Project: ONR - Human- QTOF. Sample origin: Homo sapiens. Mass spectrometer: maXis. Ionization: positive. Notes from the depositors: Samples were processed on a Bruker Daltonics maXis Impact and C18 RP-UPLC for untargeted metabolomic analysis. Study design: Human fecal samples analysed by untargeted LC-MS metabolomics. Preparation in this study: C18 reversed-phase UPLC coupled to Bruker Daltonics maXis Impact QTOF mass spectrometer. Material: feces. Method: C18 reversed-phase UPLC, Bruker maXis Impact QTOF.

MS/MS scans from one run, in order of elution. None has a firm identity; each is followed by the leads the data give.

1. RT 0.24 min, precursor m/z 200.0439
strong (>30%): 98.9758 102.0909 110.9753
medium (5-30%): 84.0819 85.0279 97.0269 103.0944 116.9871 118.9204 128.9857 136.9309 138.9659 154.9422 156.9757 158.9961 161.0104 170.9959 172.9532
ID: Reads as calcium adduct ion (CaC4H13N2O3Na+).

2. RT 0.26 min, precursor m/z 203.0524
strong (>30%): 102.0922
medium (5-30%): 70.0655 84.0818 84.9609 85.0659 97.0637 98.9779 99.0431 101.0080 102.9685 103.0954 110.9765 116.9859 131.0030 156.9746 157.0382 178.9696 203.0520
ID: No annotation.

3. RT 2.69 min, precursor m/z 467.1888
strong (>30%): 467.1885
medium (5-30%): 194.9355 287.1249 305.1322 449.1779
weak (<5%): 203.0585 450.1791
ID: Tentative composition C21H32NaO10+.

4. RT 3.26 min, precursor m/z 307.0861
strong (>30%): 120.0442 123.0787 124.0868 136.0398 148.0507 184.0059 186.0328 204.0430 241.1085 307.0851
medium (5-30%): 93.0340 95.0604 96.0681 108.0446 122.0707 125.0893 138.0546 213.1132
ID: [M+H]+ of C13H14N4O3S, probably Cc1cc(C)nc(NS(=O)(=O)c2ccc(NC=O)cc2)n1. Likely class: Benzene and substituted derivatives.
Peak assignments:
  93.0340 C6H5O+
  95.0604 C5H7N2+
  108.0446 C6H6NO+
  120.0442 C7H6NO+ from *c1ccc(NC=O)cc1
  122.0707 C6H8N3+ from *Nc1nc(C)cc(C)n1
  123.0787 C6H9N3+•
  124.0868 C6H10N3+ from *Nc1nc(C)cc(C)n1
  136.0398 C7H6NO2+
  138.0546 C7H8NO2+
  148.0507 C7H6N3O+
  184.0059 C7H6NO3S+ from *S(=O)(=O)c1ccc(NC=O)cc1
  186.0328 C6H8N3O2S+ from *S(=O)(=O)Nc1nc(C)cc(C)n1
  204.0430 C6H10N3O3S+
  213.1132 C12H13N4+ (loss of CH2O3S)
  241.1085 C13H13N4O+ (loss of H2O2S)
  307.0851 precursor
Ranked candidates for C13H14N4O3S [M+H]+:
  Cc1cc(C)nc(NS(=O)(=O)c2ccc(NC=O)cc2)n1: 72%
  not listed: 28%

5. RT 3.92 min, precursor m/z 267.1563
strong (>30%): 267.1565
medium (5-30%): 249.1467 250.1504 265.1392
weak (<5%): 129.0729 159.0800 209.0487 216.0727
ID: Tentatively Brassylic acid, O=C(O)CCCCCCCCCCCC(=O)O or a related isomer (C13H24O4, [M+Na]+).

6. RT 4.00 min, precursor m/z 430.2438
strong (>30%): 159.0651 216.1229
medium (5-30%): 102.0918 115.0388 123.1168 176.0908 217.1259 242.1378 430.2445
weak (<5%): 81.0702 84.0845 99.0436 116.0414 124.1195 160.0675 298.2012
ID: [M+H]+ of C21H35NO8, probably COC(=O)CCC(=O)OCCN1C(C)(C)CC(OC(=O)CCC(=O)OC)CC1(C)C. Likely class: Carboxylic acids and derivatives.
Peak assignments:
  102.0918 C5H12NO+
  115.0388 C5H7O3+ from *C(=O)CCC(=O)OC
  123.1168 C9H15+
  159.0651 C7H11O4+ from *CCOC(=O)CCC(=O)OC
  176.0908 C7H14NO4+
  216.1229 C10H18NO4+
  242.1378 C12H20NO4+
  430.2445 precursor
Ranked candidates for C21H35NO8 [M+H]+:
  COC(=O)CCC(=O)OCCN1C(C)(C)CC(OC(=O)CCC(=O)OC)CC1(C)C: 78%
  not listed: 22%

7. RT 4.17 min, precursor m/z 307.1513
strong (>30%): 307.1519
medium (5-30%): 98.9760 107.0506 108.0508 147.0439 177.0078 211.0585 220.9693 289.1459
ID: Tentative composition C15H24NaO5+. This scan alone may not settle the call.

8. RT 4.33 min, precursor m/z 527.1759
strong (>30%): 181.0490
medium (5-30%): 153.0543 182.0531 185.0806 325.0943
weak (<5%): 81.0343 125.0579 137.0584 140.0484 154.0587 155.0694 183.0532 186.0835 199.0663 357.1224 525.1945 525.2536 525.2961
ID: Tentatively COc1cc(C(=O)OCC2OC(Oc3cc(OC)c(OC)c(OC)c3)C(O)C(O)C2O)cc(OC)c1O or a related isomer (C24H30O13, [M+H]+). Likely class: Tannins.
Peak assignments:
  153.0543 C8H9O3+
  155.0694 C8H11O3+
  181.0490 C9H9O4+
  185.0806 C9H13O4+
  325.0943 C15H17O8+
Ranked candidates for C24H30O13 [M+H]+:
  COc1cc(C(=O)OCC2OC(Oc3cc(OC)c(OC)c(OC)c3)C(O)C(O)C2O)cc(OC)c1O: 12%
  COc1cc(OC)c(OC2OC(COC(=O)c3cc(OC)c(O)c(OC)c3)C(O)C(O)C2O)c(OC)c1 (in silico): 4%
  not listed: 84%

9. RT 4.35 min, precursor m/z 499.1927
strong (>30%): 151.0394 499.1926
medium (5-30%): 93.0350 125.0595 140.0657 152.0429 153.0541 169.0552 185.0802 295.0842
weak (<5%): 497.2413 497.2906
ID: C25H32NaO9+; most likely C25H32O9 as [M+Na]+. No structure assigned. Another ion of the same compound would help confirm this.
Peak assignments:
  125.0595 C7H9O2+
  151.0394 C8H7O3+
  153.0541 C8H9O3+
  185.0802 C9H13O4+
  499.1926 precursor

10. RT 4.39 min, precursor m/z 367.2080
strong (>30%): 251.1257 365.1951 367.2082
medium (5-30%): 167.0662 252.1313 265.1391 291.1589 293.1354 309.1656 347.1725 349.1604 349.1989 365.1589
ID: Tentative composition C18H32NaO6+.
Peak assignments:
  251.1257 C12H20NaO4+
  265.1391 C13H22NaO4+
  293.1354 C14H22NaO5+ (loss of C4H10O)
  309.1656 C15H26NaO5+ (loss of C3H6O)
  349.1989 C18H30NaO5+ (loss of H2O)
  367.2082 precursor

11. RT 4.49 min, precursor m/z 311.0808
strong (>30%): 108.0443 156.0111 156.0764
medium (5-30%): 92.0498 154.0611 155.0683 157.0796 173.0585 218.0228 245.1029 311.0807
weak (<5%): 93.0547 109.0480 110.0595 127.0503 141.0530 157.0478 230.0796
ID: [M+H]+ of C12H14N4O4S, probably Sulfadimethoxine, COc1cc(NS(=O)(=O)c2ccc(N)cc2)nc(OC)n1. Likely class: Benzene and substituted derivatives.
Peak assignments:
  92.0498 C6H6N+ from *c1ccc(N)cc1
  108.0443 C6H6NO+
  154.0611 C6H8N3O2+ from *Nc1cc(OC)nc(OC)n1
  156.0111 C6H6NO2S+ from *S(=O)(=O)c1ccc(N)cc1
  156.0764 C6H10N3O2+ from *Nc1cc(OC)nc(OC)n1
  218.0228 C6H8N3O4S+ from *S(=O)(=O)Nc1cc(OC)nc(OC)n1
  245.1029 C12H13N4O2+ (loss of H2O2S)
  311.0807 precursor
Ranked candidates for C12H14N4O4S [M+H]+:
  Sulfadimethoxine, COc1cc(NS(=O)(=O)c2ccc(N)cc2)nc(OC)n1: 79%
  sulphamoprine, COc1cc(OC)nc(NS(=O)(=O)c2ccc(N)cc2)n1: 9%
  Sulfadoxine, COc1ncnc(NS(=O)(=O)c2ccc(N)cc2)c1OC: 5%
  not listed: 7%

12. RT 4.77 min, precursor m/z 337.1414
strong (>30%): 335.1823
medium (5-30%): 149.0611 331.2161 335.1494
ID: Ion formula C19H22NaO4+; adduct and structure open. Another ion of the same compound would help confirm this.

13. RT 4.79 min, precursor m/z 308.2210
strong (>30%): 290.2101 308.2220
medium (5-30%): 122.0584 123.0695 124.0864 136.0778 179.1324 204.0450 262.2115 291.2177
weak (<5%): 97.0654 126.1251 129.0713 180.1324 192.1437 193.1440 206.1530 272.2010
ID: C18H30NO3+; most likely C18H29NO3 as [M+H]+. No structure assigned. This scan alone may not settle the call.
Peak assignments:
  97.0654 C6H9O+
  206.1530 C13H20NO+
  272.2010 C18H26NO+ (loss of 2 H2O)
  290.2101 C18H28NO2+ (loss of H2O)
  291.2177 C18H29NO2+•
  308.2220 precursor

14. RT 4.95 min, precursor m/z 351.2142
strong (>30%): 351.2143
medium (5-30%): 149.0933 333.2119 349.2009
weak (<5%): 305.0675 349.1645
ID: Tentative composition C18H32NaO5+. This scan alone may not settle the call.

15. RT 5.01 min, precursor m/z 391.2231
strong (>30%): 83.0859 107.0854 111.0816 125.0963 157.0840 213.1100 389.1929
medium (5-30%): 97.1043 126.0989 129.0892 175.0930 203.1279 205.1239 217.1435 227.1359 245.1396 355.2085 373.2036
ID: Fragments with one fitting formula: 111.0816 C7H11O+, 107.0854 C8H11+, 83.0859 C6H11+.
